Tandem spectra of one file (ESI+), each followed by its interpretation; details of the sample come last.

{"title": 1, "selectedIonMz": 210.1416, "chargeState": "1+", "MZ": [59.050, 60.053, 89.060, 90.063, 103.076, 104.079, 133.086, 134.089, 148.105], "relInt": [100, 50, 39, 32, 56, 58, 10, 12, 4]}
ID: [M+H]+ of C9H20O5, probably COCCOCCOCCOCCO. Likely class: Organooxygen compounds. What was isolated is the M+1 isotope of that ion. Elutes at 72 s.

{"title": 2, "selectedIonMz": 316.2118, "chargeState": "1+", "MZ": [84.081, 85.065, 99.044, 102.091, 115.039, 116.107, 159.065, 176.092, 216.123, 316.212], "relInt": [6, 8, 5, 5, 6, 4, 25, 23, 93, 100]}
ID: Tentatively COC(=O)CCC(=O)OCCN1C(C)(C)CC(O)CC1(C)C (C16H29NO5, [M+H]+). Elutes at 87 s.
Structure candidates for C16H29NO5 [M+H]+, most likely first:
  COC(=O)CCC(=O)OCCN1C(C)(C)CC(O)CC1(C)C 0.66
  C=C(CC(=O)OC)OOCCN1C(C)(C)CC(O)CC1(C)C 0.06
  COC(=O)CCC(=O)OCCN1C(C)(C)CCC(O)C1(C)C 0.03
  something else 0.25
Annotated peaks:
  316.212: C16H30NO5+ (precursor)
  216.123: C10H18NO4+ (C6H12O lost)
  176.092: C7H14NO4+ (C9H16O lost)
  159.065: C7H11O4+ (C9H19NO lost)
  116.107: C6H14NO+
  115.039: C5H7O3+
  102.091: C5H12NO+
  99.044: C5H7O2+
  85.065: C5H9O+
  84.081: C5H10N+

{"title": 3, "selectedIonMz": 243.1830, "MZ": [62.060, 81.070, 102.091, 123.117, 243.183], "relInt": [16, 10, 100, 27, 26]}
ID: Low-mass fragments fit 123.117 C9H15+, 102.091 C5H12NO+, 81.070 C6H9+, 62.060 C2H8NO+. Elutes at 110 s.

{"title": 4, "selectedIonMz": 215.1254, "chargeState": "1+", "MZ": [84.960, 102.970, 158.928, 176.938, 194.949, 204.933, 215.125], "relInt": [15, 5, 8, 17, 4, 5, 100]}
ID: Reads as inorganic or metal-containing ion. Elutes at 114 s.

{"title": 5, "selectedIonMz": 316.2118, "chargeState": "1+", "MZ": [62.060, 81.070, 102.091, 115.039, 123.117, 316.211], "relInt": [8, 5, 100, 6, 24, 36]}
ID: Likely formula C16H29NO5 ([M+H]+, ion C16H30NO5+). Elutes at 115 s.
Structure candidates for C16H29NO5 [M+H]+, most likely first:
  COC(=O)CCC(=O)OCCN1C(C)(C)CC(O)CC1(C)C 0.11
  CC1(C)CC(OC(=O)CCCC(=O)O)CC(C)(C)N1CCO (in silico) 0.03
  COC(=O)CCC(=O)OC1CC(C)(C)N(CCO)C(C)(C)C1 (in silico) 0.03
  something else 0.83
Annotated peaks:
  316.211: C16H30NO5+ (precursor)
  123.117: C9H15+ (C7H15NO5 lost)
  115.039: C5H7O3+
  102.091: C5H12NO+
  81.070: C6H9+
  62.060: C2H8NO+

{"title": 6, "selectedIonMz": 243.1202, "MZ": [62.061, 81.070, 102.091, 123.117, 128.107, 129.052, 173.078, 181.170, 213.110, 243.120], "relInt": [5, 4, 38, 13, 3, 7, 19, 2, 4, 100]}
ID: Low-mass fragments fit 102.091 C5H12NO+, 81.070 C6H9+, 62.061 C2H8NO+. Elutes at 126 s.

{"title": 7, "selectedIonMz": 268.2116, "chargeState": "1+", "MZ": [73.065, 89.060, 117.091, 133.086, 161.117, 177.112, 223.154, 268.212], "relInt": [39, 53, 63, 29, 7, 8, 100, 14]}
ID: Likely formula C12H26O5 ([M+NH4]+, ion C12H30NO5+). Elutes at 133 s.
Structure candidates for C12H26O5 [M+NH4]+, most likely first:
  3,6,9,12,15-Pentaoxaheptadecane, CCOCCOCCOCCOCCOCC 0.10
  something else 0.90
Annotated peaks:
  268.212: C12H30NO5+ (precursor)
  223.154: C10H23O5+ (C2H7N lost)
  133.086: C6H13O3+ (C6H17NO2 lost)
  117.091: C6H13O2+ (C6H17NO3 lost)
  89.060: C4H9O2+ (C8H21NO3 lost)
  73.065: C4H9O+ (C8H21NO4 lost)

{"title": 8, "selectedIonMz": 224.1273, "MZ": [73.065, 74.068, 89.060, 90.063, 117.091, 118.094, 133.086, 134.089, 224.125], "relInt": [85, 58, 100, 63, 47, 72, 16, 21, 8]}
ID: Ion formula probably C12H18NO3+. A better scan would help confirm this. Elutes at 136 s.
Annotated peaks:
  117.091: C6H13O2+ (C6H5NO lost)
  73.065: C4H9O+ (C8H9NO2 lost)

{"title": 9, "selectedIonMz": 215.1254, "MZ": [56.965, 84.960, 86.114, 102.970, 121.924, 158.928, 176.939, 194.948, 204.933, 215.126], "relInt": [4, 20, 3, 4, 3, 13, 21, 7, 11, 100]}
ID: Reads as inorganic or metal-containing ion. Elutes at 137 s.

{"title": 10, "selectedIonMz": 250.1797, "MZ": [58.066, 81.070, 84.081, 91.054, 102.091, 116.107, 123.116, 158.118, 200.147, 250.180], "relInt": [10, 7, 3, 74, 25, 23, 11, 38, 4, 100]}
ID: Likely formula C15H24NO2 ([M]+, ion C15H24NO2+). Elutes at 139 s.
Structure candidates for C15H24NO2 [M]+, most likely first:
  C[N+](C)(CCCCCC(=O)O)Cc1ccccc1 (in silico) 0.23
  something else 0.77
Annotated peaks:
  250.180: C15H24NO2+ (precursor)
  158.118: C8H16NO2+ (C7H8 lost)
  123.116: C9H15+ (C6H9NO2 lost)
  116.107: C6H14NO+ (C9H10O lost)
  102.091: C5H12NO+ (C10H12O lost)
  91.054: C7H7+ (C8H17NO2 lost)
  84.081: C5H10N+ (C10H14O2 lost)
  81.070: C6H9+ (C9H15NO2 lost)
  58.066: C3H8N+ (C12H16O2 lost)

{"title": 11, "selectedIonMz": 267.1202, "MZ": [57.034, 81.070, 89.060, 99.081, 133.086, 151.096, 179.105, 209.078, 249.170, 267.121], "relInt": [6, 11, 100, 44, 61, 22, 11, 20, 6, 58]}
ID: The ion is C12H20NaO5+. A better scan would help confirm this. Elutes at 140 s.
Annotated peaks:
  267.121: C12H20NaO5+ (precursor)
  209.078: C9H14NaO4+ (C3H6O lost)
  179.105: C9H16NaO2+ (C3H4O3 lost)
  151.096: C6H15O4+ (C6H5NaO lost)
  133.086: C6H13O3+ (C6H7NaO2 lost)
  99.081: C6H11O+ (C6H9NaO4 lost)
  89.060: C4H9O2+ (C8H11NaO3 lost)
  81.070: C6H9+ (C6H11NaO5 lost)
  57.034: C3H5O+

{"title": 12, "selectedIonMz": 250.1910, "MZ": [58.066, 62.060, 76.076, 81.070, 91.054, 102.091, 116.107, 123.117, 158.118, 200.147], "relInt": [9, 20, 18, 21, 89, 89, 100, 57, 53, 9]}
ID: Candidate ion formulas, none certain: C14H24N3O+ (82% of fragment height). If right, neutral C14H23N3O, [M+H]+. Under C14H24N3O+: assigned ions: 123.117 C9H15+, 116.107 C6H14NO+, 102.091 C5H12NO+, 91.054 C7H7+, 81.070 C6H9+, 76.076 C3H10NO+, 62.060 C2H8NO+, 58.066 C3H8N+. Elutes at 141 s.

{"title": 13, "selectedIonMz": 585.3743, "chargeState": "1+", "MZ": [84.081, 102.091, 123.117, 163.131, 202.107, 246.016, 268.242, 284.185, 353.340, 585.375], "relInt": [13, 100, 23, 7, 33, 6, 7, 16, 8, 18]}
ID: Ion formula probably C30H53N2O9+. Elutes at 142 s.
Structure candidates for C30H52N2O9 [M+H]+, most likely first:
  CC1(C)CC(OC(=O)CCC(=O)OC2CC(C)(C)N(CCOC(=O)CCC(=O)O)C(C)(C)C2)CC(C)(C)N1CCO (in silico) 0.10
  something else 0.90
Annotated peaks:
  585.375: C30H53N2O9+ (precursor)
  353.340: C23H45O2+
  284.185: C15H26NO4+
  202.107: C9H16NO4+
  123.117: C9H15+
  102.091: C5H12NO+
  84.081: C5H10N+

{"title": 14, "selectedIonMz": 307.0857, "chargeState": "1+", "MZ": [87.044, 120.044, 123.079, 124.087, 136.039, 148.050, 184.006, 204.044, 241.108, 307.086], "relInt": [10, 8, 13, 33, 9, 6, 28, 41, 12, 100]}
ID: [M+H]+ of C13H14N4O3S, probably Cc1cc(C)nc(NS(=O)(=O)c2ccc(NC=O)cc2)n1. Elutes at 144 s.
Structure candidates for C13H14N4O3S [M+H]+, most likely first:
  Cc1cc(C)nc(NS(=O)(=O)c2ccc(NC=O)cc2)n1 0.73
  something else 0.27
Annotated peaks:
  307.086: C13H15N4O3S+ (precursor)
  241.108: C13H13N4O+ (H2O2S lost)
  204.044: C6H10N3O3S+ (C7H5N lost)
  184.006: C7H6NO3S+ from *S(=O)(=O)c1ccc(NC=O)cc1
  148.050: C7H6N3O+ (C6H9NO2S lost)
  136.039: C7H6NO2+ (C6H9N3OS lost)
  124.087: C6H10N3+ from *Nc1nc(C)cc(C)n1
  123.079: C6H9N3+•
  120.044: C7H6NO+ from *c1ccc(NC=O)cc1
  87.044: C4H7O2+

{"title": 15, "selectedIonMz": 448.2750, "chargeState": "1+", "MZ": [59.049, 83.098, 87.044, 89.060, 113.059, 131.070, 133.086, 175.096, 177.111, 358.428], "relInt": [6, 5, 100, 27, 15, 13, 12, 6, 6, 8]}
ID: Ion formula probably C18H42NO11+. Elutes at 151 s.
Annotated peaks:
  177.111: C8H17O4+
  175.096: C8H15O4+
  133.086: C6H13O3+
  131.070: C6H11O3+
  113.059: C6H9O2+
  89.060: C4H9O2+
  87.044: C4H7O2+
  59.049: C3H7O+

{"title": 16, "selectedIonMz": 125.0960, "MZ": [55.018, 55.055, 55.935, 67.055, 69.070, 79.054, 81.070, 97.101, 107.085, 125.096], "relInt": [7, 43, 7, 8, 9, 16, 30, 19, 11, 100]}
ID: Likely formula C8H12O ([M+H]+, ion C8H13O+). Elutes at 156 s.
Annotated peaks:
  125.096: C8H13O+ (precursor)
  107.085: C8H11+ (H2O lost)
  97.101: C7H13+ (CO lost)
  81.070: C6H9+ (C2H4O lost)
  79.054: C6H7+ (C2H6O lost)
  69.070: C5H9+ (C3H4O lost)
  67.055: C5H7+ (C3H6O lost)
  55.055: C4H7+ (C4H6O lost)
  55.018: C3H3O+ (C5H10 lost)

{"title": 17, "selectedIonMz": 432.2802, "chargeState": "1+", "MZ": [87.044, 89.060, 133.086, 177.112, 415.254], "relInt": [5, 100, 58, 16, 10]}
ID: [M+NH4]+ of C18H38O10, probably Nonaethylene glycol, OCCOCCOCCOCCOCCOCCOCCOCCOCCO. Elutes at 158 s.
Structure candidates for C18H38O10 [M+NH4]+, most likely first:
  Nonaethylene glycol, OCCOCCOCCOCCOCCOCCOCCOCCOCCO 0.88
  something else 0.12
Annotated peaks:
  415.254: C18H39O10+ (NH3 lost)
  177.112: C8H17O4+ from *CCOCCOCCOCCO
  133.086: C6H13O3+ from *CCOCCOCCO
  89.060: C4H9O2+ from *CCOCCO
  87.044: C4H7O2+

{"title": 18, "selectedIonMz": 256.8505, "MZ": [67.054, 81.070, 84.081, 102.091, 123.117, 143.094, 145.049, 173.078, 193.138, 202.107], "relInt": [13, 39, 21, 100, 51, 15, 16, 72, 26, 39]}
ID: No annotation. Elutes at 168 s.

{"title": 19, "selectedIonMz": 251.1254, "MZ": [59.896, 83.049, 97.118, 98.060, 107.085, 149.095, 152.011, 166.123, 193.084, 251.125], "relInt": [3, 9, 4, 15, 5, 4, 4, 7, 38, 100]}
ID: Ion formula probably C12H20NaO4+. Elutes at 183 s.
Annotated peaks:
  251.125: C12H20NaO4+ (precursor)
  193.084: C9H14NaO3+ (C3H6O lost)
  149.095: C10H13O+ (C2H7NaO3 lost)
  107.085: C8H11+ (C4H9NaO4 lost)
  83.049: C5H7O+ (C7H13NaO3 lost)

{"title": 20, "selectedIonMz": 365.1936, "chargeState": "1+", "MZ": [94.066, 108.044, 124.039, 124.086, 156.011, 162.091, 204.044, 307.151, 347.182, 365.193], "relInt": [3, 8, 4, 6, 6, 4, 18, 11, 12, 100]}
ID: The ion is C18H30NaO6+. A better scan would help confirm this. Elutes at 191 s.

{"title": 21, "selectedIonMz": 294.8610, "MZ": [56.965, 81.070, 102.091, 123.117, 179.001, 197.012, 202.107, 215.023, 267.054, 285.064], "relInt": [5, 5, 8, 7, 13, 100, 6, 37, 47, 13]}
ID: Unassigned. Elutes at 205 s.

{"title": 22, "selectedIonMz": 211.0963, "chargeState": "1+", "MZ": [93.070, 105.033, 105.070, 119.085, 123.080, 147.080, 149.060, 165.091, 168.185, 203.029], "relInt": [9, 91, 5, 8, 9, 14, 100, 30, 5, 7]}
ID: Tentatively 2-(2-Hydroxyethoxy)ethyl benzoate, O=C(OCCOCCO)c1ccccc1 (C11H14O4, [M+H]+). Elutes at 205 s.
Structure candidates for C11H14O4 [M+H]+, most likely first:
  2-(2-Hydroxyethoxy)ethyl benzoate, O=C(OCCOCCO)c1ccccc1 0.52
  something else 0.48
Annotated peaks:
  165.091: C10H13O2+ (CH2O2 lost)
  149.060: C9H9O2+ (C2H6O2 lost)
  147.080: C10H11O+ (CH2O2 + H2O lost)
  123.080: C8H11O+ (C3H4O3 lost)
  119.085: C9H11+ (C2H4O4 lost)
  105.070: C8H9+ (C3H6O4 lost)
  105.033: C7H5O+ (C4H10O3 lost)
  93.070: C7H9+ (C4H6O4 lost)

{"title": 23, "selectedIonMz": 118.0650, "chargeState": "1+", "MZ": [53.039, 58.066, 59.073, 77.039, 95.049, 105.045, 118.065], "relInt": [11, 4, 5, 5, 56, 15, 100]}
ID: Ion formula probably C8H8N+. Elutes at 206 s.

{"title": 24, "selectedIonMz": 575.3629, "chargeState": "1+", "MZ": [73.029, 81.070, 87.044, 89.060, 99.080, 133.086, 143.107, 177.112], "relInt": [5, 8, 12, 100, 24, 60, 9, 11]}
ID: Ion formula probably C26H55O13+. Likely class: Organooxygen compounds. Elutes at 206 s.
Annotated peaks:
  177.112: C8H17O4+
  143.107: C8H15O2+
  133.086: C6H13O3+
  99.080: C6H11O+
  89.060: C4H9O2+
  87.044: C4H7O2+
  81.070: C6H9+
  73.029: C3H5O2+

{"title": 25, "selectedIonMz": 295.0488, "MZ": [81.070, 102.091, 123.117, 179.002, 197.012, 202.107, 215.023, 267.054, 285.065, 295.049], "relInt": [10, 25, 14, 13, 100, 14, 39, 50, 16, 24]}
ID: Reads as metal adduct ion. A better scan would help confirm this. Elutes at 208 s.

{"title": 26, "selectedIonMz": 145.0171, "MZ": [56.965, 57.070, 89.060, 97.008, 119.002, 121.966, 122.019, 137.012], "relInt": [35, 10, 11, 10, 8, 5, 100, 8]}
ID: Unknown. Elutes at 208 s.

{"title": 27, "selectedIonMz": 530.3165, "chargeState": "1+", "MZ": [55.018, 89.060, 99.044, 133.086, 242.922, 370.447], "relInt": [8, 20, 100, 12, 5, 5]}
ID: Tentatively C=CC(=O)OCCOCCOCCOCCOCCOCCOCCOCCOCCOCCO (C23H44O12, [M+NH4]+). Elutes at 209 s.
Structure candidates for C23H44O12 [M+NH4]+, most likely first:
  C=CC(=O)OCCOCCOCCOCCOCCOCCOCCOCCOCCOCCO 0.64
  something else 0.36
Annotated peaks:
  133.086: C6H13O3+
  99.044: C5H7O2+
  89.060: C4H9O2+
  55.018: C3H3O+

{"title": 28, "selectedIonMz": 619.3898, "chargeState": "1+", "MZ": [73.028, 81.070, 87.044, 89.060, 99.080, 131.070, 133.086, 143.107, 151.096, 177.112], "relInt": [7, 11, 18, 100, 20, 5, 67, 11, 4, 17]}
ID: Ion formula probably C28H59O14+. Elutes at 212 s.
Annotated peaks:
  177.112: C8H17O4+
  151.096: C6H15O4+
  143.107: C8H15O2+
  133.086: C6H13O3+
  131.070: C6H11O3+
  99.080: C6H11O+
  89.060: C4H9O2+
  87.044: C4H7O2+
  81.070: C6H9+
  73.028: C3H5O2+

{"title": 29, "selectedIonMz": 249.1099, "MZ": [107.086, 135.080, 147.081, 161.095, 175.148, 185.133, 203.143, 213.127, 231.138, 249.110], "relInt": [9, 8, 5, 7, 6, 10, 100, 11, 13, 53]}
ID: Low-mass fragments fit 135.080 C9H11O+, 107.086 C8H11+. Elutes at 212 s.

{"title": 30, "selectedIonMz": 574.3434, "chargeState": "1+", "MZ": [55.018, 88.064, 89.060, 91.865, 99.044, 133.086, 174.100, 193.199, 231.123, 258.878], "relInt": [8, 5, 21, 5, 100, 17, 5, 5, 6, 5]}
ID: [M+NH4]+ of C25H48O13, probably C=CC(=O)OCCOCCOCCOCCOCCOCCOCCOCCOCCOCCOCCO. Elutes at 213 s.
Structure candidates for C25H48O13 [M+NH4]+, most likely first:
  C=CC(=O)OCCOCCOCCOCCOCCOCCOCCOCCOCCOCCOCCO 0.72
  something else 0.28
Annotated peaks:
  231.123: C11H19O5+ from *CCOCCOCCOCCOC(=O)C=C
  133.086: C6H13O3+
  99.044: C5H7O2+ from *CCOC(=O)C=C
  89.060: C4H9O2+
  55.018: C3H3O+

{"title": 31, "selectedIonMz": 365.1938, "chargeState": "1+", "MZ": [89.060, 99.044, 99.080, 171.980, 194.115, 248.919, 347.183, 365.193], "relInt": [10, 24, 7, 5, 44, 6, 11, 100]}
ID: Ion formula probably C18H30NaO6+. A better scan would help confirm this. Elutes at 214 s.
Structure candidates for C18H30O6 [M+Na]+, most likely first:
  2,3-Dinor-6-keto-prostaglandin F1 a, CCCCCC(O)C=CC1C(O)CC(O)C1CC(=O)CCC(=O)O 0.16
  something else 0.84
Annotated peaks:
  365.193: C18H30NaO6+ (precursor)
  347.183: C18H28NaO5+ (H2O lost)
  99.080: C6H11O+
  99.044: C5H7O2+
  89.060: C4H9O2+

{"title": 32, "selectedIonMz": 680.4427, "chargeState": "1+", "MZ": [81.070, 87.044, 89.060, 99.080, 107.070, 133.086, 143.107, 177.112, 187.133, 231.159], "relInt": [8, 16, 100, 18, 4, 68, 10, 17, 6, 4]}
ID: [M+NH4]+ of C30H62O15; a weak lead is OCCOCCOCCOCCOCCOCCOCCCCOCCOCCOCCOCCOCCOCCOCCO or something close to it. Elutes at 215 s.
Structure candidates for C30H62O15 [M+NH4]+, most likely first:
  CCOCCOCCOCCOCCOCCOCCOCCOCCOCCOCCOCCOCCOCCOCCO 0.30
  OCCOCCOCCOCCOCCOCCOCCCCOCCOCCOCCOCCOCCOCCOCCO 0.17
  something else 0.53
Annotated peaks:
  231.159: C12H23O4+
  187.133: C10H19O3+
  177.112: C8H17O4+
  143.107: C8H15O2+
  133.086: C6H13O3+
  107.070: C4H11O3+
  99.080: C6H11O+
  89.060: C4H9O2+
  87.044: C4H7O2+
  81.070: C6H9+

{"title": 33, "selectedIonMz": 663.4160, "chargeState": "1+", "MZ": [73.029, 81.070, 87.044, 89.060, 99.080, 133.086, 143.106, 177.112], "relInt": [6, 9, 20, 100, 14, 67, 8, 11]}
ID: Ion formula probably C30H63O15+. Elutes at 216 s.
Annotated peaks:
  177.112: C8H17O4+
  143.106: C8H15O2+
  133.086: C6H13O3+
  99.080: C6H11O+
  89.060: C4H9O2+
  87.044: C4H7O2+
  81.070: C6H9+
  73.029: C3H5O2+

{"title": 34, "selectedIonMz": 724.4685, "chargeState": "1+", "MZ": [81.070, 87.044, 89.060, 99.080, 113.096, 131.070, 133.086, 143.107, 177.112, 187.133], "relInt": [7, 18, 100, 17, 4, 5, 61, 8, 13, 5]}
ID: Ion formula probably C32H70NO16+. Elutes at 218 s.
Structure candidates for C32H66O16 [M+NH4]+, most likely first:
  OCCOCCOCCOCCOCCOCCOCCOCCCCOCCOCCOCCOCCOCCOCCOCCO (in silico) 0.11
  CCOCCOCCOCCOCCOCCOCCOCCOCCOCCOCCOCCOCCOCCOCCOCCO 0.04
  something else 0.85
Annotated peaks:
  187.133: C10H19O3+
  177.112: C8H17O4+
  143.107: C8H15O2+
  133.086: C6H13O3+
  131.070: C6H11O3+
  113.096: C7H13O+
  99.080: C6H11O+
  89.060: C4H9O2+
  87.044: C4H7O2+
  81.070: C6H9+

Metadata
Source given for the study: environmental samples
Mass spectrometer: Q Exactive
Sample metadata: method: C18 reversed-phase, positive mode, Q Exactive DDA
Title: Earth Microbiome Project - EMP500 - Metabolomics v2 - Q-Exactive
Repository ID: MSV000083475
